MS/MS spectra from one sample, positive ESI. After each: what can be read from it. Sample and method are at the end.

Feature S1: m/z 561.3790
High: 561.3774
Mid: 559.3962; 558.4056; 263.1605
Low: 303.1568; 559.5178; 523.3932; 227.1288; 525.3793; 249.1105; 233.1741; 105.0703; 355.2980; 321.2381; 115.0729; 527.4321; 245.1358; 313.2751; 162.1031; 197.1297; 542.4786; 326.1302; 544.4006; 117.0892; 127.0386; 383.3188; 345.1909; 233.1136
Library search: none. Formula: undetermined. By mass alone: 105.0703 C8H9+. tR 8.5 min.

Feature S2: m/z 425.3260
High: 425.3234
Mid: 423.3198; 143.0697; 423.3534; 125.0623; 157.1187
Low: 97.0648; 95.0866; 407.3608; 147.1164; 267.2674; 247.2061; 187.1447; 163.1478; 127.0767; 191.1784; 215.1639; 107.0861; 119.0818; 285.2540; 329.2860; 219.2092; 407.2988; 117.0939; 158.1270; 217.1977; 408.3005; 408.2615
Assigned ions: 147.1164 C11H15+, 143.0697 C7H11O3+, 97.0648 C6H9O+, 95.0866 C7H11+. Ion formula probably C25H45O5+. tR 8.6 min.

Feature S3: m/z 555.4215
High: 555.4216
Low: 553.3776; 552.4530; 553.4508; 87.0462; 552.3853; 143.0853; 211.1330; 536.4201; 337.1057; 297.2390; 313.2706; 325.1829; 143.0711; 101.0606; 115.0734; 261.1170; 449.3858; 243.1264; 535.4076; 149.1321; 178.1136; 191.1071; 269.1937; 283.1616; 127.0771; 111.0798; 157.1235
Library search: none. Formula: undetermined. By mass alone: 149.1321 C11H17+, 143.0853 C11H11+, 101.0606 C5H9O2+. tR 8.4 min.

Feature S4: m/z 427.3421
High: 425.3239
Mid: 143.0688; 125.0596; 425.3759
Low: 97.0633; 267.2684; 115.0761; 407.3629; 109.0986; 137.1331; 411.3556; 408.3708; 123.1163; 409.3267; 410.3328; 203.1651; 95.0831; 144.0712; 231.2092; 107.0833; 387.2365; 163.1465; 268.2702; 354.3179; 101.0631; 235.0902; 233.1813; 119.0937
Ion formula probably C25H47O5+. A better scan would help confirm this. tR 8.6 min.

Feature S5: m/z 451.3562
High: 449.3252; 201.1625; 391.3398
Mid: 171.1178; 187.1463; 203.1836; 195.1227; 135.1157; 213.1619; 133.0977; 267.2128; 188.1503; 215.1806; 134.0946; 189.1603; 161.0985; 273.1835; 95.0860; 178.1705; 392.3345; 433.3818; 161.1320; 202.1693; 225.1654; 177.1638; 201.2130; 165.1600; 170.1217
Fragment formulas: 201.1625 C15H21+, 171.1178 C13H15+. Ion formula probably C31H47O2+. tR 8.4 min.

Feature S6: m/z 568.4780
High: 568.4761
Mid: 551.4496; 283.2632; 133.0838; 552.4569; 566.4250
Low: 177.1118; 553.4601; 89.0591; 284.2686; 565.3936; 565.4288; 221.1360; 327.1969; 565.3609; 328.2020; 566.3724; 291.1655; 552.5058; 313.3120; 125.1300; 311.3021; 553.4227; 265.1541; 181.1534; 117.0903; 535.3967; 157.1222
Assigned ions: 551.4496 C30H63O8+, 283.2632 C18H35O2+, 157.1222 C9H17O2+, 117.0903 C6H13O2+. Ion formula probably C30H66NO8+. Estimated probability 0.56. tR 8.2 min.
Candidates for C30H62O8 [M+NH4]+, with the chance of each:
- CCCCCCCCCCCCCCCCOCCOCCOCCOCCOCCOCCOCCO (0.38)
- none of these (0.62)

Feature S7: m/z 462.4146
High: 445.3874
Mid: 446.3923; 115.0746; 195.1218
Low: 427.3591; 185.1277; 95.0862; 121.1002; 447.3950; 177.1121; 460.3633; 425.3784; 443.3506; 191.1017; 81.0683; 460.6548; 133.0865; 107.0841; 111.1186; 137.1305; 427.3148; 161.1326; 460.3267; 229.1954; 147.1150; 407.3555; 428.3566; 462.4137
[M+NH4]+ of C26H52O5; a weak lead is 2-[2-[2-(2-octadec-9-enoxyethoxy)ethoxy]ethoxy]ethanol, CCCCCCCCC=CCCCCCCCCOCCOCCOCCOCCO or something close to it. A better scan would help confirm this. Estimated probability 0.62. tR 8.4 min.
Candidates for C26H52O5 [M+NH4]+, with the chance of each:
- 2-[2-[2-(2-octadec-9-enoxyethoxy)ethoxy]ethoxy]ethanol, CCCCCCCCC=CCCCCCCCCOCCOCCOCCOCCO (0.62)
- none of these (0.38)

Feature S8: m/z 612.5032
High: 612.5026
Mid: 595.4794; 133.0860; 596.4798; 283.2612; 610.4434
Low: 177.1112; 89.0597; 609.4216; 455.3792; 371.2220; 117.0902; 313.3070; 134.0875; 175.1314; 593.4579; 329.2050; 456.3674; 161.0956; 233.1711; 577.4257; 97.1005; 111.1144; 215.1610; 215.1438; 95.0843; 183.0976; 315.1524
Peaks explained: 595.4794 C32H67O9+, 283.2612 C18H35O2+, 175.1314 C9H19O3+, 117.0902 C6H13O2+. [M+NH4]+ of C32H66O9; probably CCCCCCCCCCCCCCCCOCCOCCOCCOCCOCCOCCOCCOCCO or a near isomer. Estimated probability 0.71. tR 8.2 min.
Candidates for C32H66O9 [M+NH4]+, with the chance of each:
- CCCCCCCCCCCCCCCCOCCOCCOCCOCCOCCOCCOCCOCCO (0.71)
- none of these (0.29)

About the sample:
Organism listed for the study: Homo sapiens
Acquired on: maXis
Preparation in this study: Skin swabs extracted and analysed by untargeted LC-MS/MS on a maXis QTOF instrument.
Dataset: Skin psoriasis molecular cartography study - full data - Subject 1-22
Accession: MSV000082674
